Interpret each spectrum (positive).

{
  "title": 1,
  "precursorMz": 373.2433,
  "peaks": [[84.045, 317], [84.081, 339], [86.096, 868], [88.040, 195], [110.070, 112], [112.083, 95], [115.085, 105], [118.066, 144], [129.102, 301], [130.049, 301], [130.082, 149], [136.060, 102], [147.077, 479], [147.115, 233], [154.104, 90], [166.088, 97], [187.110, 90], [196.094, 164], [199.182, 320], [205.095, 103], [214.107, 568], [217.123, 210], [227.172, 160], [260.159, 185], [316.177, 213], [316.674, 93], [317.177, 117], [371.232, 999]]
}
Likely formula C17H32N4O5 ([M+H]+, ion C17H33N4O5+). Estimated probability 0.76. Retention time: 1.5 min.

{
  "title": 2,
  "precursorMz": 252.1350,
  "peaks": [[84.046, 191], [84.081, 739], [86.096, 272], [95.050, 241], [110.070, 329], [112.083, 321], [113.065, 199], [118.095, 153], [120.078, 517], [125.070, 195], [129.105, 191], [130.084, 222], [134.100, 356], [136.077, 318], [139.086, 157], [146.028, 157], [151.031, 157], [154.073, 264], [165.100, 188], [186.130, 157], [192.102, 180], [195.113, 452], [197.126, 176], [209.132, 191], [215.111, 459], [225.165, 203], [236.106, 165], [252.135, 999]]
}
Low-mass fragments fit 95.050 C6H7O+, 86.096 C5H12N+, 84.081 C5H10N+, 84.046 C4H6NO+. Commonly read as 86.096 (leucine or isoleucine immonium), 84.081 (lysine or pipecolate immonium), 84.046 (glutamate or glutamine fragment), though other structures fit. Formula: undetermined. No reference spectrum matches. Retention time: 1.5 min.

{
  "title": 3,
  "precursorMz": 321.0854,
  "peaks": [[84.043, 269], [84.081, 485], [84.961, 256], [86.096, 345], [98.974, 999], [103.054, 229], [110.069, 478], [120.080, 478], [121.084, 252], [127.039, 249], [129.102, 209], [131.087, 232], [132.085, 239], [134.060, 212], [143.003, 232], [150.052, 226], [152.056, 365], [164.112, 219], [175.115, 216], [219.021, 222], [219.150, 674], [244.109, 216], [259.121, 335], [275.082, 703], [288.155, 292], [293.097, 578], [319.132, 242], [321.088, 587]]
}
Low-mass fragments fit 120.080 C8H10N+, 103.054 C8H7+, 86.096 C5H12N+, 84.081 C5H10N+. Commonly read as 120.080 (phenylalanine immonium), 86.096 (leucine or isoleucine immonium), 84.081 (lysine or pipecolate immonium), though other structures fit. Formula: undetermined. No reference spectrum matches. Retention time: 1.9 min.

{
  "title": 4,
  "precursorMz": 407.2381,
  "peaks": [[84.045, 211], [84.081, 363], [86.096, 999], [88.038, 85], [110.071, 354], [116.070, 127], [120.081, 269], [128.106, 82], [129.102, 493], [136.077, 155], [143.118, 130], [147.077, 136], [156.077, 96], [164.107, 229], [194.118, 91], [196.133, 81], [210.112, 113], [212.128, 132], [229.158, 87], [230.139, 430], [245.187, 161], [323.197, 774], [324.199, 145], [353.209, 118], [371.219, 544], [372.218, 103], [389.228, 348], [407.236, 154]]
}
Losses from the precursor: H2O to 389.228, C6H10O5 to 245.187. Tentative composition C18H35N2O8+. A better scan would help confirm this. Estimated probability 0.69. Retention time: 2.3 min.

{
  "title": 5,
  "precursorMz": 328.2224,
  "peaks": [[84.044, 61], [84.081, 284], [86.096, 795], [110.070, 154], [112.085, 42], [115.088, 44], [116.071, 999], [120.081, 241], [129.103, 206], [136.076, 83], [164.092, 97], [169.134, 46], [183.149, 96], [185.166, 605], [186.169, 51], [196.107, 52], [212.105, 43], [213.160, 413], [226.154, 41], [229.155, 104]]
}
Tentatively Ile-Val-Pro, CCC(C)C(N)C(=O)NC(C(=O)N1CCCC1C(=O)O)C(C)C or a related isomer (C16H29N3O4, [M+H]+). Estimated probability 0.51. Retention time: 2.4 min.
Candidates for C16H29N3O4 [M+H]+, with the chance of each: 4% Val-Leu-Pro, CC(C)CC(NC(=O)C(N)C(C)C)C(=O)N1CCCC1C(=O)O | 4% Leu-Val-Pro, CC(C)CC(N)C(=O)NC(C(=O)N1CCCC1C(=O)O)C(C)C | 3% Val-Ile-Pro, CCC(C)C(NC(=O)C(N)C(C)C)C(=O)N1CCCC1C(=O)O | 3% Ile-Val-Pro, CCC(C)C(N)C(=O)NC(C(=O)N1CCCC1C(=O)O)C(C)C | 86% something else

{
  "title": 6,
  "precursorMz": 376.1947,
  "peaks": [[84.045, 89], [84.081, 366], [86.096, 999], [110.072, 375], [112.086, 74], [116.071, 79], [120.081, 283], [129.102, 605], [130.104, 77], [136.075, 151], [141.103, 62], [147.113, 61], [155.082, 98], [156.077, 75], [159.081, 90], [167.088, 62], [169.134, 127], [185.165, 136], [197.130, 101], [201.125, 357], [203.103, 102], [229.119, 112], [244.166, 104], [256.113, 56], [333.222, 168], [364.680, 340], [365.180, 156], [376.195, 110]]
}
Low-mass fragments fit 147.113 C6H15N2O2+, 141.103 C7H13N2O+, 120.081 C8H10N+, 116.071 C5H10NO2+, 86.096 C5H12N+, 84.081 C5H10N+, 84.045 C4H6NO+. Commonly read as 120.081 (phenylalanine immonium), 86.096 (leucine or isoleucine immonium), 84.081 (lysine or pipecolate immonium), though other structures fit. Formula: undetermined. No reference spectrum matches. Retention time: 2.4 min.

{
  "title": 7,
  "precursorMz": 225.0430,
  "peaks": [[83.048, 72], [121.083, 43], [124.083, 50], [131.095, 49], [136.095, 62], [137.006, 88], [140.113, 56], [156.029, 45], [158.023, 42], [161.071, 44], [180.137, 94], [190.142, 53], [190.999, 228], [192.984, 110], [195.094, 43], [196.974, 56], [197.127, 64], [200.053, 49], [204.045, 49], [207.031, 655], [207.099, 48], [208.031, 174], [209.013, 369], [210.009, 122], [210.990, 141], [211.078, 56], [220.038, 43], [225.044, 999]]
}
Losses from the precursor: H2O to 207.031. Formula: undetermined. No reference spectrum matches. Retention time: 2.8 min.

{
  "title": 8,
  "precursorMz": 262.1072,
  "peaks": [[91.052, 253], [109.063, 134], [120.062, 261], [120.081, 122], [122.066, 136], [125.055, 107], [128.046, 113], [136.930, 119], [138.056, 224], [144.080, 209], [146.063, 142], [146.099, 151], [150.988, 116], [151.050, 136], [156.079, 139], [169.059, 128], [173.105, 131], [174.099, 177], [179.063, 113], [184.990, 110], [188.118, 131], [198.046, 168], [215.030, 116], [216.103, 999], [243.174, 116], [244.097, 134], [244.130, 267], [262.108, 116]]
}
Losses from the precursor: H2O to 244.097, CH2O2 to 216.103. Tentative composition C14H16NO4+. Retention time: 2.9 min.

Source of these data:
Organism: Eggerthella lenta
Acquired on: maXis
Preparation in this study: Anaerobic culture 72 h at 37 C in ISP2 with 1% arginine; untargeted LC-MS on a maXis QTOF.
Run details: strain: 1160AFAAUCSF; time: 72 h; medium: ISP2 with 1% arginine; method: maXis; setting: anaerobic, 37 C
Project: UCSF E lenta cultures of 30 isolates
